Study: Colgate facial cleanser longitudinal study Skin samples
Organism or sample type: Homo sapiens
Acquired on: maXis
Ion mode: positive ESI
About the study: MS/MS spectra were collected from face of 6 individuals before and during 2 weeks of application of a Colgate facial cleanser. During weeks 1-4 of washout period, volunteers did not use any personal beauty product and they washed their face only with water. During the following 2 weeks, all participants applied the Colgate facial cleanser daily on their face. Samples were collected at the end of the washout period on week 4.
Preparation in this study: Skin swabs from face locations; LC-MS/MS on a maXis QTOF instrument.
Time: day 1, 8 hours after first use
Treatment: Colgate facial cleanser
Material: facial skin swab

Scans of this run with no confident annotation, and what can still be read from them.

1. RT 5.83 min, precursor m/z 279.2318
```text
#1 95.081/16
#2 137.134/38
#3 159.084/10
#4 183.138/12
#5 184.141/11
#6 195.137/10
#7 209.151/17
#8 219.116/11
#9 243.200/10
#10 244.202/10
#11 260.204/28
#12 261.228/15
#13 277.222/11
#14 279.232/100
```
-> The ion is C18H31O2+.

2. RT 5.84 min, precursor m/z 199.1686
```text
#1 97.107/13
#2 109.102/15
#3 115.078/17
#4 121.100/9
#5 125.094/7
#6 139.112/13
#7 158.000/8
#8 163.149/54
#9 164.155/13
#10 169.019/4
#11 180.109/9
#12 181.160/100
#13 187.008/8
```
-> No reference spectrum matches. Tentative formulas, best first: C12H23O2+ 0.93. Top candidate: [M+H]+ of C12H22O2. Under C12H23O2+: assigned ions: 181.160 C12H21O+, 163.149 C12H19+, 139.112 C9H15O+, 109.102 C8H13+.

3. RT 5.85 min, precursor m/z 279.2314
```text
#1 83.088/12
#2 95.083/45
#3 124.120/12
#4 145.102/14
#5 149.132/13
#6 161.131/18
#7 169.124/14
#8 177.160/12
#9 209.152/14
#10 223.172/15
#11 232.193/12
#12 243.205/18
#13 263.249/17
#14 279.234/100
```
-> Ion formula probably C18H31O2+.

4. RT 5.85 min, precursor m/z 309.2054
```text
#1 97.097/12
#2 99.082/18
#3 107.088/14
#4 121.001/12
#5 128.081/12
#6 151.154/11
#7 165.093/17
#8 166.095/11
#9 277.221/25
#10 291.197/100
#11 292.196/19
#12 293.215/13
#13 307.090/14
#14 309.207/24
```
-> Ion formula probably C18H29O4+.

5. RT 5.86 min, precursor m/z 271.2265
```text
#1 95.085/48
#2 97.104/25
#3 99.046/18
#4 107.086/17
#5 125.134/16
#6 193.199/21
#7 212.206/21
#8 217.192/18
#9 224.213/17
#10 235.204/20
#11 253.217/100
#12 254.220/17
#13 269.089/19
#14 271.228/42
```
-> Ion C16H31O3+, likely [M+H]+ of C16H30O3; structure open.

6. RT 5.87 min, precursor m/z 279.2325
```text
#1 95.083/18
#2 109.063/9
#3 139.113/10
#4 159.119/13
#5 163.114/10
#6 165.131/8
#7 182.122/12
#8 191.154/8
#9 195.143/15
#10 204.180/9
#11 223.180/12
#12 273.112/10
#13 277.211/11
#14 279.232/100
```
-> The ion is C18H31O2+. A better scan would help confirm this.

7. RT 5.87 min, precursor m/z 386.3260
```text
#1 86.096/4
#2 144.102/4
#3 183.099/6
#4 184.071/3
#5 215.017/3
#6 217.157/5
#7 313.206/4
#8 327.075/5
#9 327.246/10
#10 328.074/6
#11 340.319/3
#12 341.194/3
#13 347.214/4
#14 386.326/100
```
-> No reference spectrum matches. No confident formula. Losses from the precursor: CH2O2 to 340.319. By mass alone: 86.096 C5H12N+.

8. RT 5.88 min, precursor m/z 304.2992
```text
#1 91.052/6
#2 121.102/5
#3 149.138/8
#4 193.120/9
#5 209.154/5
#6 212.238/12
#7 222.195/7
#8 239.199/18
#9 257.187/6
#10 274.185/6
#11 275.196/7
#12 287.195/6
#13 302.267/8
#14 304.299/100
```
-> Ion formula probably C21H38N+.

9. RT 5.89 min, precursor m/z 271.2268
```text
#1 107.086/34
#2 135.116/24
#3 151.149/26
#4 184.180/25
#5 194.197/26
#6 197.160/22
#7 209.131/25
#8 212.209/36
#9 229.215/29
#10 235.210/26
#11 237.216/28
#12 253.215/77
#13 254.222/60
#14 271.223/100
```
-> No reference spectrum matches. No confident formula. Losses from the precursor: H2O to 253.215.

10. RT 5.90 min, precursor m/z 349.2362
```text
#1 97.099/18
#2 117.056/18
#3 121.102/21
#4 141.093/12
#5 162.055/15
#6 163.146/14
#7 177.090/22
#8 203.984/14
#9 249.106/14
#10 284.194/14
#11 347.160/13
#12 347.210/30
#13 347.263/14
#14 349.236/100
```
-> Ion formula probably C19H34NaO4+. Another ion of the same compound would help confirm this.

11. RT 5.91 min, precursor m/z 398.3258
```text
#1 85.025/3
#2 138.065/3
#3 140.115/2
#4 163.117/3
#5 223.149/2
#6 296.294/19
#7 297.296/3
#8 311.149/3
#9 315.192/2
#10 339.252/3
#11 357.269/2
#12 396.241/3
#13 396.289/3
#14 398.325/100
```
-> Ion formula probably C23H44NO4+.

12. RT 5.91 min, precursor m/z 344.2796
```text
#1 88.040/8 C3H6NO2+
#2 106.050/63 C3H8NO3+
#3 107.083/13
#4 109.101/10 C8H13+
#5 163.076/28 C10H11O2+
#6 169.120/8
#7 175.111/7 C12H15O+
#8 227.168/9
#9 238.100/8
#10 265.223/9
#11 266.214/9
#12 269.235/8
#13 342.218/17
#14 344.279/100 precursor
```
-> Ion formula probably C19H38NO4+. Confidence 0.86.

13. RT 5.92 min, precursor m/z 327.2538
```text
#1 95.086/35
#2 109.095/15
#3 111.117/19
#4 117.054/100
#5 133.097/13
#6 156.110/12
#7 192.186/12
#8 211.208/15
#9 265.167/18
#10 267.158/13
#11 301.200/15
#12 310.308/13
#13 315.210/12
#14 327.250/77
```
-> Ion formula probably C19H35O4+.

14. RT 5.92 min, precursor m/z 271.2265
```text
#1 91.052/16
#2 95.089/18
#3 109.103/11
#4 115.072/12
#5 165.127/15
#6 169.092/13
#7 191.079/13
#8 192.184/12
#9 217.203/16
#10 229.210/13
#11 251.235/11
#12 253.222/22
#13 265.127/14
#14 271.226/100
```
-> Ion formula probably C16H31O3+. Some main peaks are unassigned, so the spectrum may be mixed.

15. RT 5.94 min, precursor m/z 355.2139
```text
#1 85.102/8 C6H13+
#2 100.089/8
#3 107.069/100 C4H11O3+
#4 108.074/15
#5 114.050/8
#6 176.152/8
#7 187.026/25 C4H11O6S+
#8 193.193/7
#9 203.121/7
#10 261.225/7
#11 275.260/11
#12 336.285/9
#13 339.253/14
#14 343.137/7
```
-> Likely 2-(2-dodecoxyethoxy)ethyl hydrogen sulfate, CCCCCCCCCCCCOCCOCCOS(=O)(=O)O or a close isomer (C16H34O6S, [M+H]+). Likely class: Organic sulfuric acids and derivatives. A better scan would help confirm this. Confidence 0.71.
Ranked candidates for C16H34O6S [M+H]+: 2-(2-dodecoxyethoxy)ethyl hydrogen sulfate, CCCCCCCCCCCCOCCOCCOS(=O)(=O)O (71%); not listed (29%)
